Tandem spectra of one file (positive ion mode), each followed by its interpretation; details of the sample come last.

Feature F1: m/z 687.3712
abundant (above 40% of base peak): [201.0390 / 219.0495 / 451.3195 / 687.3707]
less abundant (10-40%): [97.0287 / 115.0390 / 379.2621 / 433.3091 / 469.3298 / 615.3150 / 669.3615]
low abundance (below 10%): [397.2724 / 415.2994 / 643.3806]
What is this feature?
Tentative composition C38H55O11+. Eluted at 6.8 min.
Peak assignments: 97.0287 = C5H5O2+ | 115.0390 = C5H7O3+ | 201.0390 = C8H9O6+ | 219.0495 = C8H11O7+ | 379.2621 = C26H35O2+ | 397.2724 = C26H37O3+ | 415.2994 = C30H39O+ | 433.3091 = C30H41O2+ | 451.3195 = C30H43O3+ | 469.3298 = C30H45O4+ | 615.3150 = C34H47O10+ (loss of C4H8O) | 669.3615 = C38H53O10+ (loss of H2O) | 687.3707 = C38H55O11+ (precursor)

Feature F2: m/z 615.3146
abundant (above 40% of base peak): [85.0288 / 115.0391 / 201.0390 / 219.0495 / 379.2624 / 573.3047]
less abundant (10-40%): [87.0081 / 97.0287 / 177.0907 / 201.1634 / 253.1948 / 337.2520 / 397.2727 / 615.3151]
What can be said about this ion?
Tentative composition C34H47O10+. This ion alone may not settle the call. Eluted at 6.9 min.
Peak assignments: 85.0288 = C4H5O2+ | 87.0081 = C3H3O3+ | 97.0287 = C5H5O2+ | 115.0391 = C5H7O3+ | 177.0907 = C11H13O2+ | 201.0390 = C8H9O6+ | 201.1634 = C15H21+ | 219.0495 = C8H11O7+ | 253.1948 = C19H25+ | 337.2520 = C24H33O+ | 379.2624 = C26H35O2+ | 397.2727 = C26H37O3+ | 573.3047 = C32H45O9+ (loss of C2H2O) | 615.3151 = C34H47O10+ (precursor)

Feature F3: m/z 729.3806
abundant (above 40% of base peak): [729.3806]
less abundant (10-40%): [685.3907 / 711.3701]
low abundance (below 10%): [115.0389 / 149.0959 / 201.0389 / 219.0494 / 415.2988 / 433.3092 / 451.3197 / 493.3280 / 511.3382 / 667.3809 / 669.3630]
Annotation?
C38H58NaO12+; most likely C38H58O12 as [M+Na]+. No structure assigned. Eluted at 6.8 min.
Peak assignments: 115.0389 = C5H7O3+ | 149.0959 = C10H13O+ | 201.0389 = C8H9O6+ | 219.0494 = C8H11O7+ | 493.3280 = C30H46NaO4+ | 511.3382 = C30H48NaO5+ | 667.3809 = C37H56NaO9+ (loss of CH2O3) | 685.3907 = C37H58NaO10+ (loss of CO2) | 711.3701 = C38H56NaO11+ (loss of H2O) | 729.3806 = C38H58NaO12+ (precursor)
Ranked candidates for C38H58O12 [M+Na]+: CC1C2OC(C)(C)C(O)C2(O)OC2CC3(C)C4CCC5C(C)(C)C(OC6OCC(O)C(O)C6OC(=O)CC(=O)O)CCC56CC46CCC3(C)C21: 0.18 | something else: 0.82

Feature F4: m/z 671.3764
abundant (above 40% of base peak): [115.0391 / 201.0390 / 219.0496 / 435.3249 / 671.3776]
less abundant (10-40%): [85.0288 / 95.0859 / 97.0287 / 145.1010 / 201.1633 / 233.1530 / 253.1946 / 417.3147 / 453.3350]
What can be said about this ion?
Tentative composition C38H55O10+. This ion alone may not settle the call. Eluted at 6.9 min.
Peak assignments: 85.0288 = C4H5O2+ | 95.0859 = C7H11+ | 97.0287 = C5H5O2+ | 115.0391 = C5H7O3+ | 145.1010 = C11H13+ | 201.0390 = C8H9O6+ | 201.1633 = C15H21+ | 219.0496 = C8H11O7+ | 233.1530 = C15H21O2+ | 253.1946 = C19H25+ | 417.3147 = C30H41O+ | 435.3249 = C30H43O2+ | 453.3350 = C30H45O3+ | 671.3776 = C38H55O10+ (precursor)

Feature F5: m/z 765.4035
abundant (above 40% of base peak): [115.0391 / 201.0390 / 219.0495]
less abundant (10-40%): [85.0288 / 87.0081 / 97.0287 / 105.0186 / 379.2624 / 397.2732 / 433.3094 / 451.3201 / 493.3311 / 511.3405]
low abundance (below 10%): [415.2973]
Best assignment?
[M+H]+ of C40H60O14; a weak lead is CC(=O)OC(C1CC(C)C2C(O)(O1)C(O)C1(C)C3=CCC4C(C)(C)C(OC5OCC(O)C(O)C5OC(=O)CC(=O)O)CCC45CC35CCC21C)C(C)(C)O or something close to it. Class: Steroids and steroid derivatives. Eluted at 6.9 min.
Peak assignments: 85.0288 = C4H5O2+ | 87.0081 = C3H3O3+ | 97.0287 = C5H5O2+ | 105.0186 = C3H5O4+ | 115.0391 = C5H7O3+ | 201.0390 = C8H9O6+ | 219.0495 = C8H11O7+ | 379.2624 = C26H35O2+ | 397.2732 = C26H37O3+ | 433.3094 = C30H41O2+ | 451.3201 = C30H43O3+ | 493.3311 = C32H45O4+ | 511.3405 = C32H47O5+

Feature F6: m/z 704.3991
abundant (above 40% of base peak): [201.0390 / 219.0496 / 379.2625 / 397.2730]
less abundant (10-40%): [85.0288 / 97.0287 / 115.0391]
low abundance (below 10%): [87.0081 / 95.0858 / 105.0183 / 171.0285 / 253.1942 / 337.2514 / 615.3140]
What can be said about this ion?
Tentative composition C38H58NO11+. This ion alone may not settle the call. Eluted at 6.9 min.
Peak assignments: 85.0288 = C4H5O2+ | 95.0858 = C7H11+ | 97.0287 = C5H5O2+ | 105.0183 = C3H5O4+ | 115.0391 = C5H7O3+ | 171.0285 = C7H7O5+ | 201.0390 = C8H9O6+ | 219.0496 = C8H11O7+ | 253.1942 = C19H25+ | 337.2514 = C24H33O+ | 379.2625 = C26H35O2+ | 397.2730 = C26H37O3+

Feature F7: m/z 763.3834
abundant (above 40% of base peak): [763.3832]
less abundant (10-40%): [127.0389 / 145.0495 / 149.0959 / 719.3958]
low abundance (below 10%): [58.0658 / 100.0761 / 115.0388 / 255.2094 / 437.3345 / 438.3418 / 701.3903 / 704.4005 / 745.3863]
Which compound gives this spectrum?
Tentative composition C35H59N2O16+. This ion alone may not settle the call. Eluted at 6.8 min.
Peak assignments: 58.0658 = C3H8N+ | 100.0761 = C5H10NO+ | 115.0388 = C5H7O3+ | 127.0389 = C6H7O3+ | 145.0495 = C6H9O4+ | 149.0959 = C10H13O+ | 438.3418 = C22H48NO7+ | 719.3958 = C34H59N2O14+ (loss of CO2) | 763.3832 = C35H59N2O16+ (precursor)

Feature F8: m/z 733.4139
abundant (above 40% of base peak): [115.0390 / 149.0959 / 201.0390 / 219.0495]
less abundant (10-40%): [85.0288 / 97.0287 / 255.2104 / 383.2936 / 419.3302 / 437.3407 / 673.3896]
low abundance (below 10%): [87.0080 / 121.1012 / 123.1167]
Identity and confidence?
C40H61O12+; most likely C40H60O12 as [M+H]+. No structure assigned. Class: Steroids and steroid derivatives. Eluted at 6.8 min.
Peak assignments: 85.0288 = C4H5O2+ | 87.0080 = C3H3O3+ | 97.0287 = C5H5O2+ | 115.0390 = C5H7O3+ | 123.1167 = C9H15+ | 149.0959 = C10H13O+ | 201.0390 = C8H9O6+ | 219.0495 = C8H11O7+ | 255.2104 = C19H27+ | 383.2936 = C26H39O2+ | 419.3302 = C30H43O+ | 437.3407 = C30H45O2+

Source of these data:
Source: Actaea racemosa
MS platform: Orbitrap Fusion
Material: leaf
Setting: botanical garden, adult live plants
Data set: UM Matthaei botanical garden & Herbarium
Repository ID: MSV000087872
